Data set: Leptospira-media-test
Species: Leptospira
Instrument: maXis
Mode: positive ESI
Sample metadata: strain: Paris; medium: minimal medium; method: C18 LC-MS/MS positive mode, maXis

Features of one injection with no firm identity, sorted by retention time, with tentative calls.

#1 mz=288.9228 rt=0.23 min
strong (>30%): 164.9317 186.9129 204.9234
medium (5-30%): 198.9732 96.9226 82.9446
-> Reads as inorganic or metal-containing ion.

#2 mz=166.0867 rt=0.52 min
strong (>30%): 120.0806 [C8H10N+ phenylalanine immonium] 103.0539 [C8H7+ (CH5NO2 lost)]
medium (5-30%): 105.0466 91.0550 [C7H7+ benzyl/tropylium] 121.0854 104.0592 84.9608 77.0406 118.0676
weak (<5%): 95.0494 [C6H7O+ (C3H5NO lost)]
-> [M+H]+ of C9H11NO2, probably Phenylalanine, NC(Cc1ccccc1)C(=O)O. Class: Carboxylic acids and derivatives.
Structure candidates for C9H11NO2 [M+H]+, most likely first: Phenylalanine, NC(Cc1ccccc1)C(=O)O (90%); something else (10%)

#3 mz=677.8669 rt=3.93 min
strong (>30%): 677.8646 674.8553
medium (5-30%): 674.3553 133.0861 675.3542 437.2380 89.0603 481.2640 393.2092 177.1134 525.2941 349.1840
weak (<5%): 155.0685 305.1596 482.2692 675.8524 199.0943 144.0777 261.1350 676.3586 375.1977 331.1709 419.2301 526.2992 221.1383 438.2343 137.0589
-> Small ions: 133.0861 C6H13O3+, 89.0603 C4H9O2+. Possible markers: 133.0861 (polyethylene glycol unit), 89.0603 (polyethylene glycol unit).

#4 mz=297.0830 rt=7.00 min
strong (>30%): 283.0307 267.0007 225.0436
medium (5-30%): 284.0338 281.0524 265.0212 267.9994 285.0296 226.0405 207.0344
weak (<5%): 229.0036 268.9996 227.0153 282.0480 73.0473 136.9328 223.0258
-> Reads as siloxane background ion. A better scan would help confirm this.

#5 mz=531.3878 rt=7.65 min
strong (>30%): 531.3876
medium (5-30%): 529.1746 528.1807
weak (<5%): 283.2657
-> The ion is C27H56NaO8+. Another ion of the same compound would help confirm this.

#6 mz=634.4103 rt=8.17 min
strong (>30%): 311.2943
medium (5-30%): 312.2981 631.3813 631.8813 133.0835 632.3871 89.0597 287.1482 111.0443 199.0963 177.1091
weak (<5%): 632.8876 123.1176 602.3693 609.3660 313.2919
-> Small ions: 111.0443 C6H7O2+, 89.0597 C4H9O2+.

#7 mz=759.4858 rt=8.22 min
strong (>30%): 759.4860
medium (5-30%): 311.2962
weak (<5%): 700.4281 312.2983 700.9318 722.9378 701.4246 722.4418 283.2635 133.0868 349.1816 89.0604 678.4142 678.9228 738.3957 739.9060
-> Small ions: 133.0868 C6H13O3+, 89.0604 C4H9O2+. Possible markers: 133.0868 (polyethylene glycol unit).

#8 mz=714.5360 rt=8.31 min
strong (>30%): 283.2646 [C18H35O2+]
medium (5-30%): 284.2668 311.2949 [C20H39O2+] 133.0843
weak (<5%): 714.5289 [precursor] 89.0591 697.5086 327.2902 177.1136 415.3429
-> Likely CCCCCCCCCCCCCCCC(=O)OCCOCCOCCOCCOCCOCCOCCOCCOCCOCCO or a close isomer (C36H72O12, [M+NH4]+).
Structure candidates for C36H72O12 [M+NH4]+, most likely first: CCCCCCCCCCCCCCCC(=O)OCCOCCOCCOCCOCCOCCOCCOCCOCCOCCO (73%); something else (27%)
